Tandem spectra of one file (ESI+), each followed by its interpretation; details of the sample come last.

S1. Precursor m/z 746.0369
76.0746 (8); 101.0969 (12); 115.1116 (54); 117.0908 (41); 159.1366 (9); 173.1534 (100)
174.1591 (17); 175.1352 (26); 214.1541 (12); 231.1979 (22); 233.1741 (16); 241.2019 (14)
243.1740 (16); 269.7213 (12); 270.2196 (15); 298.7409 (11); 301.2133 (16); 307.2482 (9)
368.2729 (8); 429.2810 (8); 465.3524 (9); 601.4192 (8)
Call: By mass alone: 101.0969 C6H13O+, 76.0746 C3H10NO+. It comes off at 491 s.

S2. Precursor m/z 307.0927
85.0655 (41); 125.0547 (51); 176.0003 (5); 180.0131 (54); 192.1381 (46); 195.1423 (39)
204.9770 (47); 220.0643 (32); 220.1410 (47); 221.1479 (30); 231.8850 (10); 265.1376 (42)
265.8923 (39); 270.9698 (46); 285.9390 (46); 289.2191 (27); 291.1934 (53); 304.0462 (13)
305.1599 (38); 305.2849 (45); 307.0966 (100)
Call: Best ion formula, uncertain: C17H16NaO4+. Another ion of the same compound would help confirm this. Some main peaks are unassigned, so the spectrum may be mixed. It comes off at 361 s.

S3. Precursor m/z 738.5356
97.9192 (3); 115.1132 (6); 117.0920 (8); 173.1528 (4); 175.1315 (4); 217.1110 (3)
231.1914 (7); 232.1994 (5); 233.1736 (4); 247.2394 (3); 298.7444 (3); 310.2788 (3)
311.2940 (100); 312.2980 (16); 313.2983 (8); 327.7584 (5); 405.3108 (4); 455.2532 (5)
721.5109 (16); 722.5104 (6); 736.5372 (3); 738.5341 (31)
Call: Losses from the precursor: NH3 to 721.5109. By mass alone: 117.0920 C6H13O2+. It comes off at 499 s.

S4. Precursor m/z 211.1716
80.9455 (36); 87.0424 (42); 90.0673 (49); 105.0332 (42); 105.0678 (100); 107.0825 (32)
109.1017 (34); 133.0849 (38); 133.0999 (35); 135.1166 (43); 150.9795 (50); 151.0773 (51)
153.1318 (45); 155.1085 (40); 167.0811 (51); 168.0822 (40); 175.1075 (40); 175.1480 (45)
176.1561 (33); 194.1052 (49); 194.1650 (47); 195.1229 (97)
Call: Losses from the precursor: C4H8 to 155.1085. By mass alone: 109.1017 C8H13+. It comes off at 243 s.

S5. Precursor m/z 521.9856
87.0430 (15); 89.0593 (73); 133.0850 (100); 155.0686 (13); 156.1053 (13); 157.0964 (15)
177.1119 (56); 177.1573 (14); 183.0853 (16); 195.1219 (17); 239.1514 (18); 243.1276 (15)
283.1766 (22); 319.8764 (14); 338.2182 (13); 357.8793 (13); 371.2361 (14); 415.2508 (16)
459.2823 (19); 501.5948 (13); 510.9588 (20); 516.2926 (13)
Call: By mass alone: 89.0593 C4H9O2+, 87.0430 C4H7O2+. It comes off at 221 s.

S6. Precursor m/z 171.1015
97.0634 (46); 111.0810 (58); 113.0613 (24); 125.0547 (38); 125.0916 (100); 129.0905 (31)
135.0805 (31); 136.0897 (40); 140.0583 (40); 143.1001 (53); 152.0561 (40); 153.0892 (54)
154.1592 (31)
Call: Likely formula C9H14O3 ([M+H]+, ion C9H15O3+). Some main peaks are unassigned, so the spectrum may be mixed. It comes off at 155 s.

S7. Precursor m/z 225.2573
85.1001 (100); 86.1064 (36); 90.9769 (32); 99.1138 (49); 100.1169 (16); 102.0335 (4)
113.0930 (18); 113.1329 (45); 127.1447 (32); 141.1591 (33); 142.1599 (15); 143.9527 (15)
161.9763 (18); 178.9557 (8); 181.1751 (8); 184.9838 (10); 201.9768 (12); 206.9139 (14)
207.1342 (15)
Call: Best ion formula, uncertain: C16H33+. This scan alone may not settle the call. Some main peaks are unassigned, so the spectrum may be mixed. It comes off at 494 s.

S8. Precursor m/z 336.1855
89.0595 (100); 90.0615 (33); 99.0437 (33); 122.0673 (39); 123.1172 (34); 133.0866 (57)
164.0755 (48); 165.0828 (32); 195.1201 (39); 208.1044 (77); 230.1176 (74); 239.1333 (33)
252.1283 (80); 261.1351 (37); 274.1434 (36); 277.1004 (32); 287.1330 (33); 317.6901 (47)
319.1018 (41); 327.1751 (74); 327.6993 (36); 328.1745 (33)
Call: By mass alone: 123.1172 C9H15+, 89.0595 C4H9O2+. It comes off at 181 s.

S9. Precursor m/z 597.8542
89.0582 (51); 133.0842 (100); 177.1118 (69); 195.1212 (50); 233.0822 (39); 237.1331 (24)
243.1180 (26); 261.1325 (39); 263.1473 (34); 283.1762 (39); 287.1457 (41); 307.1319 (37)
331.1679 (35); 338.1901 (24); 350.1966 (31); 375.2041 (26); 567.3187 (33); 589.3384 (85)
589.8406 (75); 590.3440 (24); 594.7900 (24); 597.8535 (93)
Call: By mass alone: 89.0582 C4H9O2+. It comes off at 203 s.

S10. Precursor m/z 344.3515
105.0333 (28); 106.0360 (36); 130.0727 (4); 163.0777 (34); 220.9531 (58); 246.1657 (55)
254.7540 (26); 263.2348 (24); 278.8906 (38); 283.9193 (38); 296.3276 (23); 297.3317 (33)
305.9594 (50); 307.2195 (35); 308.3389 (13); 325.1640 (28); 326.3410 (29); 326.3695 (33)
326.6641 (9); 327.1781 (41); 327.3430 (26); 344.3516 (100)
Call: Best ion formula, uncertain: C21H46NO2+. This scan alone may not settle the call. Some main peaks are unassigned, so the spectrum may be mixed. It comes off at 401 s.

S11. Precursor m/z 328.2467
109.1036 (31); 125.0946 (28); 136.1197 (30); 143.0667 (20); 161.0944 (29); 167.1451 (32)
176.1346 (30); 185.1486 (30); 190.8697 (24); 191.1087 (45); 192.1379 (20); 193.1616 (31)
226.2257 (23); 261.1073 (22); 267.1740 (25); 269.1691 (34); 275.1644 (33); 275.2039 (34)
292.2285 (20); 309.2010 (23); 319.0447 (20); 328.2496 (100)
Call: Best ion formula, uncertain: C18H34NO4+. This scan alone may not settle the call. Some main peaks are unassigned, so the spectrum may be mixed. It comes off at 268 s.

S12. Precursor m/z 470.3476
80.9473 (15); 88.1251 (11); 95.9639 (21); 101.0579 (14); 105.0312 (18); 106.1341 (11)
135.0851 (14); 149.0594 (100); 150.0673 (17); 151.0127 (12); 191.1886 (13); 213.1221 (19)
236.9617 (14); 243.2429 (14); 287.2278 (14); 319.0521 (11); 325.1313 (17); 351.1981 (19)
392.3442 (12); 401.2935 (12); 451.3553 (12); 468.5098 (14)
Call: Best ion formula, uncertain: C26H48NO6+. Some main peaks are unassigned, so the spectrum may be mixed. It comes off at 482 s.

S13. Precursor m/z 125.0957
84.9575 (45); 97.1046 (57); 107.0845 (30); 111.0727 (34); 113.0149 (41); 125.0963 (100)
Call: Best ion formula, uncertain: C8H13O+. It comes off at 161 s.

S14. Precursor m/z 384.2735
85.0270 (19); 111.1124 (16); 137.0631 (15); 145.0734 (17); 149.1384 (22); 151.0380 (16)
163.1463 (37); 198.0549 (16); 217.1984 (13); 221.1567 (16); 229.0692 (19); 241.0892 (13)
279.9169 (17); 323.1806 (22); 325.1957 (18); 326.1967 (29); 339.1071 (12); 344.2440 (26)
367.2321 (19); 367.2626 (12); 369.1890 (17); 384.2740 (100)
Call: Best ion formula, uncertain: C21H38NO5+. This scan alone may not settle the call. Some main peaks are unassigned, so the spectrum may be mixed. It comes off at 272 s.

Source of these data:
Species: Homo sapiens
Acquired on: maXis
Run details: treatment: personal products resumed; method: C18 positive ESI, maXis Q-TOF; clinical group: healthy; time: week 8; material: skin swab, Armpit
Title: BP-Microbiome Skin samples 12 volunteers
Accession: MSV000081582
